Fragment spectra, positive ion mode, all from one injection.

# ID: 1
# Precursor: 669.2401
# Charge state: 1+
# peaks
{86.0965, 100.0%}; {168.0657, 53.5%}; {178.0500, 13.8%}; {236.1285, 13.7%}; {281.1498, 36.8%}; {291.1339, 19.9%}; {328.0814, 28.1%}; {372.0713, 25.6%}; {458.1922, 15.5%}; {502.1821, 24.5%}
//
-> Candidate ion formulas, none certain: C32H37N4O12+ 0.10.

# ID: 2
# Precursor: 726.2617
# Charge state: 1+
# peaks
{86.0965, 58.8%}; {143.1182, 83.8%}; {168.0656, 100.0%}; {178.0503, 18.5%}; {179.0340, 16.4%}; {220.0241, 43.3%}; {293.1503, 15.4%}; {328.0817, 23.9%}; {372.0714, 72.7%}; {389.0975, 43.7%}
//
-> Candidate ion formulas, none certain: C37H41N3NaO11+ 0.25.

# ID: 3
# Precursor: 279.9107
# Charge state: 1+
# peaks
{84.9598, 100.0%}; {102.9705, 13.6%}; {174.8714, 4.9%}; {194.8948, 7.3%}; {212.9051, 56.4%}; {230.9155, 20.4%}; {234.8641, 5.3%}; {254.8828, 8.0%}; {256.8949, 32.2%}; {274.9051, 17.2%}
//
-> Reads as inorganic or metal-containing ion.

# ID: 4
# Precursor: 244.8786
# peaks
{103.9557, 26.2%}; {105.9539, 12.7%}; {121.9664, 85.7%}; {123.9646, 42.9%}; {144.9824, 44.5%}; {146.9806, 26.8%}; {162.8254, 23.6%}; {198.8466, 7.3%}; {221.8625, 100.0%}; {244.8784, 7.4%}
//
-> Reads as inorganic or metal-containing ion.

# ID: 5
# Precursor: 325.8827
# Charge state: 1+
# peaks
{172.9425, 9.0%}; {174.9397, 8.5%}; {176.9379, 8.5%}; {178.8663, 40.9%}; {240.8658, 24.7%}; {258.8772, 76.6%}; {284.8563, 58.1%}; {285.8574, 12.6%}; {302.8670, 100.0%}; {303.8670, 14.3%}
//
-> Reads as inorganic or metal-containing ion.

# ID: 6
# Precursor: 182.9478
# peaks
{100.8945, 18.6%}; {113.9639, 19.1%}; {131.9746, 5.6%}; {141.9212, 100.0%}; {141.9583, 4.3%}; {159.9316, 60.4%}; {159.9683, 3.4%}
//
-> Reads as inorganic or metal-containing ion.

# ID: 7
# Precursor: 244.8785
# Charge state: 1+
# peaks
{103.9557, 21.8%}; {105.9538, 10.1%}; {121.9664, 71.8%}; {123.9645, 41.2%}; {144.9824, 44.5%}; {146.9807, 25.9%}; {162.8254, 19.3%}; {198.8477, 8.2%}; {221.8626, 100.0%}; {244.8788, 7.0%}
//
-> Reads as inorganic or metal-containing ion.

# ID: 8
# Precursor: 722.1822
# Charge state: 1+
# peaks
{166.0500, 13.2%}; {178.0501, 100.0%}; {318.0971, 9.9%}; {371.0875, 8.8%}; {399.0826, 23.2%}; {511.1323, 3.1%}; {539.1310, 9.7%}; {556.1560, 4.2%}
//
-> Candidate ion formulas, none certain: C34H32N3O15+ 0.14.

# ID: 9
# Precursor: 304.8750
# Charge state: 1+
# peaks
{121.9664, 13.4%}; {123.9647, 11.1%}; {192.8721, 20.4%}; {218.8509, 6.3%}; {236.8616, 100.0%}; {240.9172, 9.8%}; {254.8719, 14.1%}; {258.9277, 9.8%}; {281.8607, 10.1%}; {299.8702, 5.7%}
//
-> Reads as inorganic or metal-containing ion.

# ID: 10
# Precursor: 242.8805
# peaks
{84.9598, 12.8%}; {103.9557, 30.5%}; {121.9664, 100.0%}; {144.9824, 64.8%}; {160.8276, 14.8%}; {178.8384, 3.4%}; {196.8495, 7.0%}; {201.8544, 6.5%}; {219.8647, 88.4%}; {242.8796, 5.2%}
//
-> Reads as inorganic or metal-containing ion.

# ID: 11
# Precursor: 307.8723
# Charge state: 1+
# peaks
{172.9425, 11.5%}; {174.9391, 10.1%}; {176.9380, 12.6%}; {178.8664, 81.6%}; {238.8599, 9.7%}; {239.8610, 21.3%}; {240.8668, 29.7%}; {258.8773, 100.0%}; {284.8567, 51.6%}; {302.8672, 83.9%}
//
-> Reads as inorganic or metal-containing ion.

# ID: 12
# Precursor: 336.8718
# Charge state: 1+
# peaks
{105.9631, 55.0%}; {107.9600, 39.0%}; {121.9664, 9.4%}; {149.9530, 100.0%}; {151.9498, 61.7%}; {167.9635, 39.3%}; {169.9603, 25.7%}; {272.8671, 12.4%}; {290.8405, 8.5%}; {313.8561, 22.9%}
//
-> Reads as inorganic or metal-containing ion.

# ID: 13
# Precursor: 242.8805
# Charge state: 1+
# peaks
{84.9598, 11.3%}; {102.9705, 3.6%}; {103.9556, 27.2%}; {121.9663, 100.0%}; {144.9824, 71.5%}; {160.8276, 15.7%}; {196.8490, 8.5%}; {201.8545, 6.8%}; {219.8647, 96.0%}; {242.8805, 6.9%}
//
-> Reads as inorganic or metal-containing ion.

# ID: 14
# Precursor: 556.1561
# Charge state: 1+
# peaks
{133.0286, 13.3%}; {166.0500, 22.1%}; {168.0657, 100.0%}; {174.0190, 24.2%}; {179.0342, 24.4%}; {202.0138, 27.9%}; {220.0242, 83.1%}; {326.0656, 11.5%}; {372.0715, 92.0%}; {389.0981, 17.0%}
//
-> [M+H]+ of C26H25N3O11; a weak lead is Tunichrome B-1, NC(Cc1cc(O)c(O)c(O)c1)C(=O)NC(=Cc1cc(O)c(O)c(O)c1)C(=O)NC=Cc1cc(O)c(O)c(O)c1 or something close to it. Likely class: Carboxylic acids and derivatives.
Peaks: 389.0981 C18H17N2O8+; 372.0715 C18H14NO8+; 326.0656 C17H12NO6+; 220.0242 C10H6NO5+; 179.0342 C9H7O4+; 168.0657 C8H10NO3+; 166.0500 C8H8NO3+; 133.0286 C8H5O2+
Possible structures for C26H25N3O11 [M+H]+ (probability): Tunichrome B-1, NC(Cc1cc(O)c(O)c(O)c1)C(=O)NC(=Cc1cc(O)c(O)c(O)c1)C(=O)NC=Cc1cc(O)c(O)c(O)c1, p=0.37; other, p=0.63

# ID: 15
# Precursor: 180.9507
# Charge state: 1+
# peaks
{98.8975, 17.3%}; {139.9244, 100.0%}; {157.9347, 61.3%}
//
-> Reads as inorganic or metal-containing ion.

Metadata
MS platform: Q Exactive
Study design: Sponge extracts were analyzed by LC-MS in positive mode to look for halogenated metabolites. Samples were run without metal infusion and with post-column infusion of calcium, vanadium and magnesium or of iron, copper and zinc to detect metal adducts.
Preparation in this study: Sponge extracts analyzed on a Q Exactive in positive ESI mode, with or without post-column metal infusion.
Material: sponge extract
Method: positive mode, Fe/Cu/Zn infusion
Data set: 06102022 QE pos-mode
